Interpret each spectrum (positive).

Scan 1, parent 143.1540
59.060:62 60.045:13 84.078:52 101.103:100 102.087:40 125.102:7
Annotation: Low-mass fragments fit 59.060 C2H7N2+. No confident formula. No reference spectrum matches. Observed at 9 s.

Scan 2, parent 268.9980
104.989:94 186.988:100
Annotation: Reads as inorganic or metal-containing ion. Observed at 21 s.

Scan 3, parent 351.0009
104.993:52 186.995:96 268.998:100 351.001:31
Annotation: Likely salt cluster ion: C8H12O8Na5+. Observed at 21 s.

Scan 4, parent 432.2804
89.061:7[C4H9O2+ (piece *CCOCCO)] 133.086:13[C6H13O3+ (piece *CCOCCOCCO)] 177.114:7[C8H17O4+ (piece *CCOCCOCCOCCO)] 221.137:3 327.205:3 350.186:2 371.226:4[C16H35O9+ (piece *OCCOCCOCCOCCOCCOCCOCCOCCO)] 415.254:79[C18H39O10+ loss of NH3] 432.280:100[C18H42NO10+ precursor]
Annotation: Likely Nonaethylene glycol, OCCOCCOCCOCCOCCOCCOCCOCCOCCO (C18H38O10, [M+NH4]+). Observed at 21 s.
Chance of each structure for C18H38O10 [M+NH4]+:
- Nonaethylene glycol, OCCOCCOCCOCCOCCOCCOCCOCCOCCO (0.85)
- not listed (0.15)

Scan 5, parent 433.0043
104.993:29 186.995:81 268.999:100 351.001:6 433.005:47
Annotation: Likely salt cluster ion: C10H15O10Na6+. Observed at 21 s.

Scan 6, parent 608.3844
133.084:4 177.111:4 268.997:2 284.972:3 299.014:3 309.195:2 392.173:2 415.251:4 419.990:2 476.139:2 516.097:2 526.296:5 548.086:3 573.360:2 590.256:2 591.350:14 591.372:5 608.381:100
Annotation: The ion is C26H58NO14+. A better scan would help confirm this. Observed at 23 s.

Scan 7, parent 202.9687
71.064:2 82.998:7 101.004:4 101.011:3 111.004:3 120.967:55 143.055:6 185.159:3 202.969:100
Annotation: Likely salt cluster ion: C4H6O4Na2K+. Observed at 24 s.

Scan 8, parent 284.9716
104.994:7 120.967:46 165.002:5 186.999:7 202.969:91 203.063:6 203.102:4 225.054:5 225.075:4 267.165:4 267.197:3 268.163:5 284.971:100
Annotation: Reads as inorganic or metal-containing ion. Observed at 24 s.

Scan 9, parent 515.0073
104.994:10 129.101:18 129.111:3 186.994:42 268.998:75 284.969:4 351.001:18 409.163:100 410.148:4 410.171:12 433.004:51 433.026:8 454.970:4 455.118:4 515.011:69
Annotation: Likely salt cluster ion: C12H18O12Na7+. A better scan would help confirm this. Observed at 25 s.

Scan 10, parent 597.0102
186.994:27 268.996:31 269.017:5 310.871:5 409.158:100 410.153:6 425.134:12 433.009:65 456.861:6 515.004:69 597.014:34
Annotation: Likely salt cluster ion: C14H21O14Na8+. Observed at 25 s.

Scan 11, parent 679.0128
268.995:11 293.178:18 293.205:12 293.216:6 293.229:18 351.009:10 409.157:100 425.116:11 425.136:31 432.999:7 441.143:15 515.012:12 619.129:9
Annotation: Likely salt cluster ion: C16H24O16Na9+. A better scan would help confirm this. Observed at 25 s.

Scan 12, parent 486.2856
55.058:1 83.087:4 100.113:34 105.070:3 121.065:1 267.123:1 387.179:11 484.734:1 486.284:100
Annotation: Low-mass fragments fit 100.113 C6H14N+, 83.087 C6H11+. Formula candidates: C28H40NO6+ (score 0.44, explains 88%). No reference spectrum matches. Observed at 28 s.

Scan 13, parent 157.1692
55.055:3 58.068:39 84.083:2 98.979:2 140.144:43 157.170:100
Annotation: Losses from the precursor: NH3 to 140.144. Low-mass fragments fit 140.144 C9H18N+, 55.055 C4H7+. No confident formula. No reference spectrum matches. Observed at 29 s.

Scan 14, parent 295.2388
81.070:2[C6H9+] 84.083:2 123.116:12[C9H15+] 127.081:2 149.028:2 156.103:3[C8H14NO2+] 157.051:3 158.052:3 194.152:5 211.110:2 212.138:2 221.114:2 222.147:21[C13H20NO2+ loss of C4H11N] 235.165:2 253.173:2 278.134:5 278.199:2 295.238:100[C17H31N2O2+ precursor]
Annotation: Likely formula C17H30N2O2 ([M+H]+, ion C17H31N2O2+). A better scan would help confirm this. Observed at 29 s.
Chance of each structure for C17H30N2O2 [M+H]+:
- CC1(C)CC(N2C(=O)CC(C(C)(C)C)C2=O)CC(C)(C)N1 (0.07)
- CCC(C)C1CC(=O)N(C2CC(C)(C)NC(C)(C)C2)C1=O (0.05)
- CCCCC1CC(=O)N(C2CC(C)(C)NC(C)(C)C2)C1=O (0.04)
- CC(C)CC1CC(=O)N(C2CC(C)(C)NC(C)(C)C2)C1=O (0.03)
- not listed (0.81)

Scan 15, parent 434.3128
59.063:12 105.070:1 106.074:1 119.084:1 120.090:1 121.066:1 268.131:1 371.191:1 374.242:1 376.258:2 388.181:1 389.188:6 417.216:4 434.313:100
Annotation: The ion is C23H40N5O3+. This ion alone may not settle the call. Observed at 30 s.

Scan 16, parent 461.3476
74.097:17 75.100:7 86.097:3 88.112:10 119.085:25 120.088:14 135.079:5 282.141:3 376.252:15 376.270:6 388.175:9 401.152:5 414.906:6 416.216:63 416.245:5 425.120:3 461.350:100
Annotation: Low-mass fragments fit 88.112 C5H14N+, 74.097 C4H12N+. No confident formula. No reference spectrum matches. Observed at 30 s.

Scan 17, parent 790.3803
105.070:5[C8H9+] 121.065:3 267.125:7[C14H19O5+] 387.180:100[C22H27O6+] 404.207:55[C22H30NO6+] 414.216:7[C20H32NO8+] 415.218:7[C17H35O11+] 790.381:26[C44H56NO12+ precursor]
Annotation: Tentative composition C44H56NO12+. This ion alone may not settle the call. Observed at 30 s.

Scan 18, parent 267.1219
61.029:6[C2H5O2+] 69.033:13[C4H5O+] 73.029:6[C3H5O2+] 77.039:18[C6H5+] 91.039:5[C3H7O3+] 93.071:25[C7H9+] 98.988:19 105.074:6 111.076:8 121.065:65[C8H9O+] 129.052:15 207.102:11[C12H15O3+ loss of C2H4O2] 221.201:6 225.146:6 231.179:14 249.184:37 249.207:6 267.126:100[C14H19O5+ precursor]
Annotation: The ion is C14H19O5+. A better scan would help confirm this. Observed at 31 s.

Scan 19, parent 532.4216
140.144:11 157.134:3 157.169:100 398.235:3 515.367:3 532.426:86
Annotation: Low-mass fragments fit 157.169 C9H21N2+, 140.144 C9H18N+. No confident formula. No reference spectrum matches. Observed at 33 s.

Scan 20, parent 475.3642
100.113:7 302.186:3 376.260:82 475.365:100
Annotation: Low-mass fragments fit 100.113 C6H14N+. Formula candidates: C27H47N4O3+ (score 0.12, explains 85%). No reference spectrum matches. Observed at 37 s.

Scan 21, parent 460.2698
119.086:40[C9H11+] 135.081:12[C9H11O+] 281.139:8[C15H21O5+] 415.212:64[C24H31O6+ loss of C2H7N] 460.269:100[C26H38NO6+ precursor]
Annotation: Tentative composition C26H38NO6+. Observed at 39 s.

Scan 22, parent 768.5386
376.259:100 393.286:73 751.510:16[C42H67N6O6+ loss of NH3] 768.537:23[C42H70N7O6+ precursor]
Annotation: Likely formula C21H33N3O3 ([2M+NH4]+, ion C42H70N7O6+). This ion alone may not settle the call. Observed at 40 s.

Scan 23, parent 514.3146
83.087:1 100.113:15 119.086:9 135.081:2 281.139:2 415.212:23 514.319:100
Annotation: Low-mass fragments fit 119.086 C9H11+, 100.113 C6H14N+. Formula candidates: C30H44NO6+ (score 0.24, explains 88%). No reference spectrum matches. Observed at 43 s.

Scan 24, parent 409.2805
207.112:4[C11H15N2O2+] 224.138:4 308.196:30[C16H26N3O3+] 374.243:27[C21H32N3O3+ loss of H2O + NH3] 392.254:100[C21H34N3O4+ loss of NH3] 409.280:12[C21H37N4O4+ precursor]
Annotation: Tentative composition C21H37N4O4+. Observed at 51 s.
Chance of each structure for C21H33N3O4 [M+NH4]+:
- CC(C)(C)C(=O)Nc1cc(NC(=O)C(C)(C)C)c(O)c(NC(=O)C(C)(C)C)c1 (in silico) (0.17)
- not listed (0.83)

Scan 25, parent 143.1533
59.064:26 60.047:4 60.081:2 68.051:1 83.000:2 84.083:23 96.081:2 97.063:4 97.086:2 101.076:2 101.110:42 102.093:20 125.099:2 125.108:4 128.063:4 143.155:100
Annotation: No confident formula. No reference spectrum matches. Observed at 51 s.

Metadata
Organism or sample type: Mus musculus
Study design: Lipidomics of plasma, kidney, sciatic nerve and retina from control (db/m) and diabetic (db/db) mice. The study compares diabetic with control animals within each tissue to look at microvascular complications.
Sample: health: diabetic; genotype: db/db; material: retina; enos background: +/+
Dataset: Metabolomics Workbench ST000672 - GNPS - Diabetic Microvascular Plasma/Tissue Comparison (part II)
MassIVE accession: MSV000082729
